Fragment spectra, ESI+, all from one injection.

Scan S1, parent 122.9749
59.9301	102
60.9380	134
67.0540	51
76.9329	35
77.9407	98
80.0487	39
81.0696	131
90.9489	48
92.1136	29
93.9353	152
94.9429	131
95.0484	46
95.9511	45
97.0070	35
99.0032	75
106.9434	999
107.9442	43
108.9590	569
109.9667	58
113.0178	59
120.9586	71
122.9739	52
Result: Reads as inorganic or metal-containing ion. Elutes at 12.1 min.

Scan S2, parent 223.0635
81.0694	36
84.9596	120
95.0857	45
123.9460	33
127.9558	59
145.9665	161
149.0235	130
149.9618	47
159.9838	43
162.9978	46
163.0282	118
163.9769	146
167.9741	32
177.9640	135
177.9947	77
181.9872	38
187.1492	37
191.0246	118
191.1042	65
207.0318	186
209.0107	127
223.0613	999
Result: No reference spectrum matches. No formula scored well. Elutes at 12.1 min.

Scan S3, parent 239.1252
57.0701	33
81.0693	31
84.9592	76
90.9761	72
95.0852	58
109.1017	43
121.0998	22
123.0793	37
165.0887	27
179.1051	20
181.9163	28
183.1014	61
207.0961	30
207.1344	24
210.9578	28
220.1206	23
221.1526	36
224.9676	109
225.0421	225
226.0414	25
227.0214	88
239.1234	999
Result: Reads as metal adduct ion. Elutes at 12.1 min.

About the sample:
Species: Mus musculus
Mass spectrometer: Q Exactive HF
Material: pancreatic islets
Study: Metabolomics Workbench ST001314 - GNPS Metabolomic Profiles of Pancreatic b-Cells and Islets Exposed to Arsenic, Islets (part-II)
